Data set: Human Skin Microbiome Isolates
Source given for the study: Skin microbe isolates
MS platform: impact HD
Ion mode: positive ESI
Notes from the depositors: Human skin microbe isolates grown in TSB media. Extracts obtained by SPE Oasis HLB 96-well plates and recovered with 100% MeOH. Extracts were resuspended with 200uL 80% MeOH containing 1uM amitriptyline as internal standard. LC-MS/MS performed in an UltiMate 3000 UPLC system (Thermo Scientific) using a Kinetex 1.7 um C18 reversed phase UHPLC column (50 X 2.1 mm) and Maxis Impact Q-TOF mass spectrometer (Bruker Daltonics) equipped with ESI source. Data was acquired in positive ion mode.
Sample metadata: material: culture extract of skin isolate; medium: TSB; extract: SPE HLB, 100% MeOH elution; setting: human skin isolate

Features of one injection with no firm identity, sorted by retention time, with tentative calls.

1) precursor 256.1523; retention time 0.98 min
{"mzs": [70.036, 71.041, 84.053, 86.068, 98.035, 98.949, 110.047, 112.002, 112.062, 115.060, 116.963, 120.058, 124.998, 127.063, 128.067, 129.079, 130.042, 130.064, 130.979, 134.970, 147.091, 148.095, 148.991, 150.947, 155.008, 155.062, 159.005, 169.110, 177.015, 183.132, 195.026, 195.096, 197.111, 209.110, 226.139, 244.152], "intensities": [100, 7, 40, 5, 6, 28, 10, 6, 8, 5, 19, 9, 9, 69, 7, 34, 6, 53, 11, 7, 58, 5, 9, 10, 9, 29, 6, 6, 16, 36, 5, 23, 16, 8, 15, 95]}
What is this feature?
By mass alone: 147.091 C9H11N2+. No confident formula. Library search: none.

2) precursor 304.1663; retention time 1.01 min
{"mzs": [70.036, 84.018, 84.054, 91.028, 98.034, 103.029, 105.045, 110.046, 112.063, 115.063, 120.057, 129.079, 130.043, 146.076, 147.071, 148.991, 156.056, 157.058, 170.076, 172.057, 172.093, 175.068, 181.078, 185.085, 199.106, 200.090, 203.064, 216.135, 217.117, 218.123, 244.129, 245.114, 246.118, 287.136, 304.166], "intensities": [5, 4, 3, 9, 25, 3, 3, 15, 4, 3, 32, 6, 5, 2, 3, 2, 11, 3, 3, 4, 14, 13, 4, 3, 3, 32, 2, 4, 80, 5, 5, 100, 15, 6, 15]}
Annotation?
Probably not a sample metabolite as such: magnesium adduct ion, MgC14H29O3Cl+. Estimated probability 0.91.

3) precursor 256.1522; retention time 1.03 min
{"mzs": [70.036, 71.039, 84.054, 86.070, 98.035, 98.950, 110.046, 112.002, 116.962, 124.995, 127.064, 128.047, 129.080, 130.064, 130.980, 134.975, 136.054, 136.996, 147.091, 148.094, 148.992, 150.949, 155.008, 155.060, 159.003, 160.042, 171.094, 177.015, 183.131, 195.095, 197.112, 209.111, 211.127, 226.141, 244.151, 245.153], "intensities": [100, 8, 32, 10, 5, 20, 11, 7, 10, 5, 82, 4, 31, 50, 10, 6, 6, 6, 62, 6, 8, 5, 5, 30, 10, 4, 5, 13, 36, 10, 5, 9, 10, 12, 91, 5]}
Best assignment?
Losses from the precursor: CH2O to 226.141. By mass alone: 112.002 C4H2NO3+. No confident formula. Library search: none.

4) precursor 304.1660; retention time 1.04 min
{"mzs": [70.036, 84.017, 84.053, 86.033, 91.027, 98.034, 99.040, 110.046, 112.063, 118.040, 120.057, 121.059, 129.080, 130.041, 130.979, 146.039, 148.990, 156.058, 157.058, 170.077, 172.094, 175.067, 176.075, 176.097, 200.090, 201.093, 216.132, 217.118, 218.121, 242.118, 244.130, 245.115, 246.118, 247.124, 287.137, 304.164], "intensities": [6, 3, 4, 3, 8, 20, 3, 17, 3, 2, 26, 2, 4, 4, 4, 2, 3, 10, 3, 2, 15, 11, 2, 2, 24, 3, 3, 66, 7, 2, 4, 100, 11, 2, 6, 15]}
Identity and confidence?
Probably not a sample metabolite as such: magnesium adduct ion, MgC14H29O3Cl+. Estimated probability 0.91.

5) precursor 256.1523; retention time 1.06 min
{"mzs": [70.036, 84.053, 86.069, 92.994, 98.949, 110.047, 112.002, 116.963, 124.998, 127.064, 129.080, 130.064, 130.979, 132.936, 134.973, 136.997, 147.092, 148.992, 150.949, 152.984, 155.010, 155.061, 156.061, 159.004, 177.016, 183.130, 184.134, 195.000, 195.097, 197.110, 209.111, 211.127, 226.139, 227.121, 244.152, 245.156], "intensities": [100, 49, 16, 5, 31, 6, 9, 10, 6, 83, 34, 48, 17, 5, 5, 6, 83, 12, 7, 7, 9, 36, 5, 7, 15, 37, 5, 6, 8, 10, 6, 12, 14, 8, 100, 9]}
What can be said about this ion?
By mass alone: 147.092 C9H11N2+. No confident formula. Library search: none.

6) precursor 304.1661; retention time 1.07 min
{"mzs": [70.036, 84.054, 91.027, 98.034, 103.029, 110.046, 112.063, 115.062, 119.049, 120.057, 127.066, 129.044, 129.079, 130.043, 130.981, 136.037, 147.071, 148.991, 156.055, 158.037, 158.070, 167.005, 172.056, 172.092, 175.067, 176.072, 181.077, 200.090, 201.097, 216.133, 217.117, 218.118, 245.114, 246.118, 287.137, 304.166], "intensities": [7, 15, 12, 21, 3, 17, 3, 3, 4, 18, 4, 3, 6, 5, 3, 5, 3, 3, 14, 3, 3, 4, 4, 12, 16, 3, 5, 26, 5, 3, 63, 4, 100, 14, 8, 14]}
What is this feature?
Probably not a sample metabolite as such: magnesium adduct ion, MgC14H29O3Cl+. Estimated probability 0.91.

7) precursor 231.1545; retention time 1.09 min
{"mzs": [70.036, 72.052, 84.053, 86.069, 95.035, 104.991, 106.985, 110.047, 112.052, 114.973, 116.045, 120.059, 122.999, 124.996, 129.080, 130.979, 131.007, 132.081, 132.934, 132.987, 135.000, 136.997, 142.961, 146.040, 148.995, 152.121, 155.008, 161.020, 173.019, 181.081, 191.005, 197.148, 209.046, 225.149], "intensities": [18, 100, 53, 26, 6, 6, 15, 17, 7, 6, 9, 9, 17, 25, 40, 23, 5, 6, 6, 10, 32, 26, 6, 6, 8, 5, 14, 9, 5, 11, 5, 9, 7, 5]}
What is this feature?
No confident formula. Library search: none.

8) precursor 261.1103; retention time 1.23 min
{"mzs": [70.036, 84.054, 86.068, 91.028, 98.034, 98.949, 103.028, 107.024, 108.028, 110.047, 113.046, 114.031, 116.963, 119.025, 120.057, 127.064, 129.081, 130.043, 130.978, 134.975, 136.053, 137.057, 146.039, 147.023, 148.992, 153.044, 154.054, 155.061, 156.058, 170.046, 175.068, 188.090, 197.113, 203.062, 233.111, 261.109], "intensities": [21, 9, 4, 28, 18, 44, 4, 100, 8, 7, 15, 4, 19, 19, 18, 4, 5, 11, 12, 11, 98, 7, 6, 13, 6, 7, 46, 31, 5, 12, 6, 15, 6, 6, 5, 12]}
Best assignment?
Losses from the precursor: C3H9NO2 to 170.046. By mass alone: 98.034 C3H4N3O+. No confident formula. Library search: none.

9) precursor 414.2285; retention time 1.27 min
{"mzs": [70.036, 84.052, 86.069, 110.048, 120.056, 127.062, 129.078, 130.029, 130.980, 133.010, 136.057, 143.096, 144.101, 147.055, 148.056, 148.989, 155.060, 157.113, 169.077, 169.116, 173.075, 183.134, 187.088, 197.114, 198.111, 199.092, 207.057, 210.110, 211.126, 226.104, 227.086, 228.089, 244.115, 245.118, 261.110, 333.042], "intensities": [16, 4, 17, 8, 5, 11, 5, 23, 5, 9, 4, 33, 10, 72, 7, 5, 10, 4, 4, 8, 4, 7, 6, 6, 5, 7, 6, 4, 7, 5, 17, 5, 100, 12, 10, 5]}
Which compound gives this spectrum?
Probably not a sample metabolite as such: magnesium adduct ion, MgC18H36N3O4S+. Estimated probability 0.63.

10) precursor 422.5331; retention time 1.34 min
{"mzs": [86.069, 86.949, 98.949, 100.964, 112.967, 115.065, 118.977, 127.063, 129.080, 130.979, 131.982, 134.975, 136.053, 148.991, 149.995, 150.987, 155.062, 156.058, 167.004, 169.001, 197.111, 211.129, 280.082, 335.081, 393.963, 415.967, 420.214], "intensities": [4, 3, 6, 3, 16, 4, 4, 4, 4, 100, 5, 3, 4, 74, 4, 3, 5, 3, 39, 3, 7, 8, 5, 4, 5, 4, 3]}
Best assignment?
Likely inorganic or metal-containing ion. Estimated probability 0.80.

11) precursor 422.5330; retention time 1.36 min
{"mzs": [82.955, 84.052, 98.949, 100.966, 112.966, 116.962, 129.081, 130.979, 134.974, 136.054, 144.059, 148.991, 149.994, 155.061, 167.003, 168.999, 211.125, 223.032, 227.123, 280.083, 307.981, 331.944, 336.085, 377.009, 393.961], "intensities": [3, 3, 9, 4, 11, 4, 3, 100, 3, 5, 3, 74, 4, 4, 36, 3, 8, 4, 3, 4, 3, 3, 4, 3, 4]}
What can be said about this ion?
Likely inorganic or metal-containing ion. Estimated probability 0.80.

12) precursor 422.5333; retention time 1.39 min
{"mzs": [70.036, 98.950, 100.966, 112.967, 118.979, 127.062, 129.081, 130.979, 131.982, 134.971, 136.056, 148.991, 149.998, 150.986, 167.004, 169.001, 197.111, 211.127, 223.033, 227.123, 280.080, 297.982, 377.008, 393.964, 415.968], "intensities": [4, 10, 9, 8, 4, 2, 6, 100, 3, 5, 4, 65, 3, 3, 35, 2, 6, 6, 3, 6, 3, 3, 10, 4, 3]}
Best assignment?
Likely inorganic or metal-containing ion. Estimated probability 0.80.

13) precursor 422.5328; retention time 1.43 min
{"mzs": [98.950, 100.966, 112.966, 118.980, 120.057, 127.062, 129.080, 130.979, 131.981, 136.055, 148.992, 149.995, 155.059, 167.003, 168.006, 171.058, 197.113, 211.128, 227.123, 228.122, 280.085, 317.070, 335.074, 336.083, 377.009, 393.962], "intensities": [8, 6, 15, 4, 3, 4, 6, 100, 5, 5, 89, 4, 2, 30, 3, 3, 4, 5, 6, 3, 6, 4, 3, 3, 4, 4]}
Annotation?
Likely inorganic or metal-containing ion. Estimated probability 0.80.

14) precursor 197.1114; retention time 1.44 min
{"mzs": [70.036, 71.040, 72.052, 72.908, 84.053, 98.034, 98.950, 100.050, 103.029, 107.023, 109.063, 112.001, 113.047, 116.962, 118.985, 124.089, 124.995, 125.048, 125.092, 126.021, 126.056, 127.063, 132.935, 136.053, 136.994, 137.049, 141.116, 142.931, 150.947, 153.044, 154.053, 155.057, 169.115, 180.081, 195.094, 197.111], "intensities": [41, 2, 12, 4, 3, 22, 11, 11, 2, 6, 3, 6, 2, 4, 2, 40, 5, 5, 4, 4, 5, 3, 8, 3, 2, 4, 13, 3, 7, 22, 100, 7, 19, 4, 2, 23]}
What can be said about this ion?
Losses from the precursor: CO to 169.115. No confident formula. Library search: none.

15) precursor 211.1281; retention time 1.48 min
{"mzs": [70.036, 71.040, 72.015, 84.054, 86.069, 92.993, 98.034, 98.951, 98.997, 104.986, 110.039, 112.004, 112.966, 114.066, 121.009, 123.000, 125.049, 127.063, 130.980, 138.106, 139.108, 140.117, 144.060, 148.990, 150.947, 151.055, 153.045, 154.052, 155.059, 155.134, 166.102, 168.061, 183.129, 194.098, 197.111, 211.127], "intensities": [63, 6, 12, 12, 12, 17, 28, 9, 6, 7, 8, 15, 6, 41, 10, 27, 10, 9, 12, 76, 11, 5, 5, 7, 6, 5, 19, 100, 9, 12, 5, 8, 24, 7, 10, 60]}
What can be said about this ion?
By mass alone: 114.066 C4H8N3O+. No confident formula. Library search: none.

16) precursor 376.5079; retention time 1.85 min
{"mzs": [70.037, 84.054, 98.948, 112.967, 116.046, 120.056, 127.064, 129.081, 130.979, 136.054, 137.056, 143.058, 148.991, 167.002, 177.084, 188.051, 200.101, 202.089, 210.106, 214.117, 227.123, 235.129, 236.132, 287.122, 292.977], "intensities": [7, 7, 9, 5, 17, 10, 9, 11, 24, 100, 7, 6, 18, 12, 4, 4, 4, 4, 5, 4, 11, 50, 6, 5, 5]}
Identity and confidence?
Likely inorganic or metal-containing ion. This scan alone may not settle the call. Estimated probability 0.78.
